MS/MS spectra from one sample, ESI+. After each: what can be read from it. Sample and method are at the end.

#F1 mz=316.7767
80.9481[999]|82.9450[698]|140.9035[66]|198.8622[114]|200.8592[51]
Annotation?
Reads as inorganic or metal-containing ion. Confidence 0.80. Eluted at 0.7 min.

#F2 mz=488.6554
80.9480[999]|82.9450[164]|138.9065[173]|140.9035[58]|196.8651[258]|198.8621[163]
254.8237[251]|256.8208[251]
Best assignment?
Reads as inorganic or metal-containing ion. Confidence 0.80. Eluted at 0.7 min.

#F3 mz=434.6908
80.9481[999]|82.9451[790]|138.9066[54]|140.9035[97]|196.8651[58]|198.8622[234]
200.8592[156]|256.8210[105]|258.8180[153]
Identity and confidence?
Reads as inorganic or metal-containing ion. Confidence 0.80. Eluted at 0.7 min.

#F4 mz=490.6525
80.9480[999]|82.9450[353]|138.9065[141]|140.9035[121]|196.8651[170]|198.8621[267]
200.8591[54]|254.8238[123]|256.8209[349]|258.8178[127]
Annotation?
Reads as inorganic or metal-containing ion. Confidence 0.80. Eluted at 0.8 min.

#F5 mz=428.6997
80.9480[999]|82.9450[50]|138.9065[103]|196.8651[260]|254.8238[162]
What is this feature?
Reads as inorganic or metal-containing ion. Confidence 0.80. Eluted at 0.8 min.

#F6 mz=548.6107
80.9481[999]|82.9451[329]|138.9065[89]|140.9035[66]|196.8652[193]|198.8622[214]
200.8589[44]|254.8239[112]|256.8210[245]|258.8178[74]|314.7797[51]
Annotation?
Reads as inorganic or metal-containing ion. Confidence 0.80. Eluted at 0.8 min.

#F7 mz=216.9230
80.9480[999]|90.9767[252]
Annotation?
Reads as salt cluster ion (C2O2ClF3Na3+). Confidence 0.97. Eluted at 0.8 min.

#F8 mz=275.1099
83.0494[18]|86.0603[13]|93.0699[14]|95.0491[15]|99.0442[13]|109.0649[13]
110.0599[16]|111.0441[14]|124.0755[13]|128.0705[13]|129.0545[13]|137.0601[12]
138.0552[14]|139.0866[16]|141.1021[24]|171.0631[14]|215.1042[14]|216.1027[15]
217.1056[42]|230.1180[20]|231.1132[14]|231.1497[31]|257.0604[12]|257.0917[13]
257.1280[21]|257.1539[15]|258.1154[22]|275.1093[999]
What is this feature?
The ion is C10H20NaO7+. This scan alone may not settle the call. Eluted at 1.0 min.

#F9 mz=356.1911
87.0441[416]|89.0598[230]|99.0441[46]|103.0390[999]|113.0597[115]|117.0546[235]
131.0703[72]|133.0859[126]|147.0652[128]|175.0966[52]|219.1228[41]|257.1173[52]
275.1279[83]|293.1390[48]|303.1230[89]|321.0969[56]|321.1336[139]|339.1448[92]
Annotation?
Ion C14H30NO9+, likely [M+NH4]+ of C14H26O9; structure open. Likely class: Carboxylic acids and derivatives. Confidence 0.89. Eluted at 4.3 min.
Peak assignments: m/z 87.0441 C4H7O2+ | m/z 89.0598 C4H9O2+ | m/z 99.0441 C5H7O2+ | m/z 103.0390 C4H7O3+ | m/z 113.0597 C6H9O2+ | m/z 117.0546 C5H9O3+ | m/z 131.0703 C6H11O3+ | m/z 133.0859 C6H13O3+ | m/z 147.0652 C6H11O4+ | m/z 175.0966 C8H15O4+ | m/z 219.1228 C10H19O5+

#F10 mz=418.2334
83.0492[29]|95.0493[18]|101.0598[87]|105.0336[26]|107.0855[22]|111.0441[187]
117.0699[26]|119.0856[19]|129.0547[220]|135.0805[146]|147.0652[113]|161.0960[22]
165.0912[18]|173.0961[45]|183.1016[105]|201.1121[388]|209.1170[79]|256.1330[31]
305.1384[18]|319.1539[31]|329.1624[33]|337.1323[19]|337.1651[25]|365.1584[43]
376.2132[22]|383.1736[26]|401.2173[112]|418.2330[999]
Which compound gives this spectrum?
Fragments with one fitting formula: 147.0652 C6H11O4+, 135.0805 C9H11O+, 129.0547 C6H9O3+, 117.0699 C9H9+, 111.0441 C6H7O2+, 107.0855 C8H11+, 101.0598 C5H9O2+, 83.0492 C5H7O+. Candidate ion formulas, none certain: C22H32N3O5+, score 0.48. Eluted at 5.8 min.

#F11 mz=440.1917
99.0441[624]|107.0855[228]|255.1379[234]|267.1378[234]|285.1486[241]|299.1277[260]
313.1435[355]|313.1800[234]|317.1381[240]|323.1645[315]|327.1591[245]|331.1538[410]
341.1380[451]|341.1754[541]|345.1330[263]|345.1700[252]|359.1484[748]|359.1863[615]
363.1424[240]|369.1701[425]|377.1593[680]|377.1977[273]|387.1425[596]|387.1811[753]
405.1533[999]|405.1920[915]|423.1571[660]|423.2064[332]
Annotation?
Ion C21H30NO9+, likely [M+NH4]+ of C21H26O9; structure open. Confidence 0.95. Eluted at 6.0 min.
Peak assignments: m/z 99.0441 C5H7O2+ | m/z 107.0855 C8H11+ | m/z 255.1379 C17H19O2+ | m/z 267.1378 C18H19O2+ | m/z 285.1486 C18H21O3+ | m/z 299.1277 C18H19O4+ | m/z 313.1435 C19H21O4+ | m/z 313.1800 C20H25O3+ | m/z 317.1381 C18H21O5+ | m/z 327.1591 C20H23O4+ | m/z 331.1538 C19H23O5+ | m/z 341.1380 C20H21O5+ (loss of CH9NO4) | m/z 345.1330 C19H21O6+ (loss of C2H9NO3) | m/z 345.1700 C20H25O5+ (loss of CH5NO4) | m/z 359.1484 C20H23O6+ (loss of CH7NO3) | m/z 377.1593 C20H25O7+ (loss of CH5NO2)

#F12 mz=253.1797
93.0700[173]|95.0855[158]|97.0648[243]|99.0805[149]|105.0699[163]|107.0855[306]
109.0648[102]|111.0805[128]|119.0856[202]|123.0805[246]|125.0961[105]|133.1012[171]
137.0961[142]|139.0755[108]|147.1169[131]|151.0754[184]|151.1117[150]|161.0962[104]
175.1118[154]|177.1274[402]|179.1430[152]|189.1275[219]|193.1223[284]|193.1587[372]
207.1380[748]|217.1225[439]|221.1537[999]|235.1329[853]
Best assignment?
Ion C15H25O3+, likely [M+H]+ of C15H24O3; structure open. Confidence 0.76. Eluted at 6.1 min.
Peak assignments: m/z 93.0700 C7H9+ | m/z 95.0855 C7H11+ | m/z 97.0648 C6H9O+ | m/z 99.0805 C6H11O+ | m/z 105.0699 C8H9+ | m/z 107.0855 C8H11+ | m/z 109.0648 C7H9O+ | m/z 111.0805 C7H11O+ | m/z 119.0856 C9H11+ | m/z 123.0805 C8H11O+ | m/z 125.0961 C8H13O+ | m/z 133.1012 C10H13+ | m/z 137.0961 C9H13O+ | m/z 139.0755 C8H11O2+ | m/z 147.1169 C11H15+ | m/z 151.0754 C9H11O2+ | m/z 151.1117 C10H15O+ | m/z 175.1118 C12H15O+ (loss of C3H10O2) | m/z 177.1274 C12H17O+ (loss of C3H8O2) | m/z 179.1430 C12H19O+ (loss of C3H6O2) | m/z 189.1275 C13H17O+ (loss of C2H8O2) | m/z 193.1223 C12H17O2+ (loss of C3H8O) | m/z 193.1587 C13H21O+ (loss of C2H4O2) | m/z 207.1380 C13H19O2+ (loss of C2H6O) | m/z 221.1537 C14H21O2+ (loss of CH4O)

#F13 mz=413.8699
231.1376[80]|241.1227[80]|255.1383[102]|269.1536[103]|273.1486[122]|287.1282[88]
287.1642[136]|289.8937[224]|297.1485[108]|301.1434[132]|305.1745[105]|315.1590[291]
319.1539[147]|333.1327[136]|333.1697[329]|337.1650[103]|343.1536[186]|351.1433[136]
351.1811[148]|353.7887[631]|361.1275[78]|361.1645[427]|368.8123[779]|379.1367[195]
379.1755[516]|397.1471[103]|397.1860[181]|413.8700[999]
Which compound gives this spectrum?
The ion is C11H15Br3NO+. Some main peaks are unassigned, so the spectrum may be mixed. Eluted at 6.2 min.

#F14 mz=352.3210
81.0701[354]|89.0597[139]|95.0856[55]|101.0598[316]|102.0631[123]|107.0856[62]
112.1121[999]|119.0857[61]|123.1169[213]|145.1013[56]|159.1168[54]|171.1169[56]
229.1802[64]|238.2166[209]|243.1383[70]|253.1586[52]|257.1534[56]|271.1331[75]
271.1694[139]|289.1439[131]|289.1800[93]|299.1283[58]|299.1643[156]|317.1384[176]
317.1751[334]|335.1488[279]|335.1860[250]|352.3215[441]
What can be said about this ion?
Best ion formula, uncertain: C22H42NO2+. Confidence 0.85. Eluted at 7.3 min.
Peak assignments: m/z 81.0701 C6H9+ | m/z 95.0856 C7H11+ | m/z 101.0598 C5H9O2+ | m/z 107.0856 C8H11+ | m/z 112.1121 C7H14N+ | m/z 119.0857 C9H11+ | m/z 123.1169 C9H15+ | m/z 145.1013 C11H13+ | m/z 159.1168 C12H15+ | m/z 171.1169 C13H15+ | m/z 238.2166 C15H28NO+ | m/z 352.3215 C22H42NO2+ (precursor)

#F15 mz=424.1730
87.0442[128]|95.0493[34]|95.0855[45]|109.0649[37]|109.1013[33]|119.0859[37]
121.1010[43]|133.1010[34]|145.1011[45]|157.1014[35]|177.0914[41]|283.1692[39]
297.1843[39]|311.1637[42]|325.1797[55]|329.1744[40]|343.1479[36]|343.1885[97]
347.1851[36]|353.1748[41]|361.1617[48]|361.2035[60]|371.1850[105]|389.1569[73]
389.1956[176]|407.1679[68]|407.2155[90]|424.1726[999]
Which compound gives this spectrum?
Ion C22H27NNaO6+, likely [M+Na]+ of C22H27NO6; structure open. This ion alone may not settle the call. Confidence 0.75. Eluted at 7.5 min.
Peak assignments: m/z 87.0442 C4H7O2+ | m/z 95.0493 C6H7O+ | m/z 95.0855 C7H11+ | m/z 109.0649 C7H9O+ | m/z 109.1013 C8H13+ | m/z 119.0859 C9H11+ | m/z 121.1010 C9H13+ | m/z 133.1010 C10H13+ | m/z 145.1011 C11H13+ | m/z 157.1014 C12H13+ | m/z 177.0914 C11H13O2+ | m/z 283.1692 C19H23O2+ | m/z 297.1843 C20H25O2+ | m/z 311.1637 C20H23O3+ | m/z 325.1797 C21H25O3+ (loss of CH2NNaO3) | m/z 329.1744 C20H25O4+ (loss of C2H2NNaO2) | m/z 347.1851 C20H27O5+ (loss of C2NNaO) | m/z 353.1748 C22H25O4+ (loss of H2NNaO2) | m/z 371.1850 C22H27O5+ (loss of NNaO) | m/z 424.1726 C22H27NNaO6+ (precursor)

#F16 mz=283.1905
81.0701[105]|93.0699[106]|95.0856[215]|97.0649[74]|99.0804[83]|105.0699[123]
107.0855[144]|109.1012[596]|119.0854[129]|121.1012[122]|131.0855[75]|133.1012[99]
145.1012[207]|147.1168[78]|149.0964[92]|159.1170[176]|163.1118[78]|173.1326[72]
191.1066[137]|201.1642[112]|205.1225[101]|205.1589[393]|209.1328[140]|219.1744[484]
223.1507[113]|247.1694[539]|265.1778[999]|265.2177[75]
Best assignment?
Ion C16H27O4+, likely [M+H]+ of C16H26O4; structure open. Confidence 0.96. Eluted at 7.8 min.
Peak assignments: m/z 81.0701 C6H9+ | m/z 93.0699 C7H9+ | m/z 95.0856 C7H11+ | m/z 97.0649 C6H9O+ | m/z 99.0804 C6H11O+ | m/z 105.0699 C8H9+ | m/z 107.0855 C8H11+ | m/z 109.1012 C8H13+ | m/z 119.0854 C9H11+ | m/z 121.1012 C9H13+ | m/z 131.0855 C10H11+ | m/z 133.1012 C10H13+ | m/z 145.1012 C11H13+ | m/z 147.1168 C11H15+ | m/z 149.0964 C10H13O+ | m/z 163.1118 C11H15O+ | m/z 173.1326 C13H17+ | m/z 201.1642 C15H21+ (loss of CH6O4) | m/z 205.1225 C13H17O2+ (loss of C3H10O2) | m/z 205.1589 C14H21O+ (loss of C2H6O3) | m/z 219.1744 C15H23O+ (loss of CH2O2 + H2O) | m/z 247.1694 C16H23O2+ (loss of 2 H2O)

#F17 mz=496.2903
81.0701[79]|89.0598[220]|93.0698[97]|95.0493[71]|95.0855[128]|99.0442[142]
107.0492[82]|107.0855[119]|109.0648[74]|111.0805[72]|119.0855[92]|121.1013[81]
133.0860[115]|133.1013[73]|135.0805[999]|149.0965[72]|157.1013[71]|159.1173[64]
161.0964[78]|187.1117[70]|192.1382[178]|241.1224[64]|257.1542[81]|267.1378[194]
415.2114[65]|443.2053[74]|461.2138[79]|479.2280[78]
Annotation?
Ion C26H42NO8+, likely [M+NH4]+ of C26H38O8; structure open. Confidence 0.85. Eluted at 7.9 min.
Peak assignments: m/z 81.0701 C6H9+ | m/z 89.0598 C4H9O2+ | m/z 93.0698 C7H9+ | m/z 95.0493 C6H7O+ | m/z 95.0855 C7H11+ | m/z 99.0442 C5H7O2+ | m/z 107.0492 C7H7O+ | m/z 107.0855 C8H11+ | m/z 109.0648 C7H9O+ | m/z 111.0805 C7H11O+ | m/z 119.0855 C9H11+ | m/z 121.1013 C9H13+ | m/z 133.0860 C6H13O3+ | m/z 133.1013 C10H13+ | m/z 135.0805 C9H11O+ | m/z 149.0965 C10H13O+ | m/z 157.1013 C12H13+ | m/z 159.1173 C12H15+ | m/z 161.0964 C11H13O+ | m/z 187.1117 C13H15O+ | m/z 192.1382 C12H18NO+ | m/z 241.1224 C16H17O2+ | m/z 257.1542 C17H21O2+ | m/z 267.1378 C18H19O2+ | m/z 415.2114 C24H31O6+ (loss of C2H11NO2)

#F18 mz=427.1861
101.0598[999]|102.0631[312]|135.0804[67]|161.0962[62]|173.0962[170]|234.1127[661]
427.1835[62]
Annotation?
[M+H]+ of C23H26N2O6; best candidate, uncertain: CC(C)(c1ccc(OCC2CNC(=O)O2)cc1)c1ccc(OCC2CNC(=O)O2)cc1. Confidence 0.51. Eluted at 8.2 min.
Peak assignments: m/z 101.0598 C5H9O2+ | m/z 135.0804 C9H11O+ | m/z 161.0962 C11H13O+ | m/z 173.0962 C12H13O+ | m/z 234.1127 C13H16NO3+ | m/z 427.1835 C23H27N2O6+ (precursor)
Chance of each structure for C23H26N2O6 [M+H]+: CC(C)(c1ccc(OCC2CNC(=O)O2)cc1)c1ccc(OCC2CNC(=O)O2)cc1 (0.51) | CC(C)(c1ccc(OCC2COC(=N)O2)cc1)c1ccc(OCC2COC(=N)O2)cc1 (in silico) (0.03) | other (0.46)

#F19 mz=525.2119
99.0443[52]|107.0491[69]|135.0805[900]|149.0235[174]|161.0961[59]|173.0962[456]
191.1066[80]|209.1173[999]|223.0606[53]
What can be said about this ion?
Candidate ion formulas, none certain: C29H33O9+, score 0.86. Under C29H33O9+: main product ions: 223.0606 C11H11O5+, 209.1173 C12H17O3+, 191.1066 C12H15O2+, 173.0962 C12H13O+, 161.0961 C11H13O+, 149.0235 C8H5O3+, 135.0805 C9H11O+, 107.0491 C7H7O+, 99.0443 C5H7O2+. Eluted at 8.5 min.

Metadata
Source given for the study: environmental samples
Acquired on: Q Exactive
Study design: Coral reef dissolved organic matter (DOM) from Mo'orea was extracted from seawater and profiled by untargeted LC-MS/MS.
Method: Q Exactive LC-MS/MS, PPL extract
Setting: coral reef, Mo'orea
Material: seawater DOM (PPL extract)
Project: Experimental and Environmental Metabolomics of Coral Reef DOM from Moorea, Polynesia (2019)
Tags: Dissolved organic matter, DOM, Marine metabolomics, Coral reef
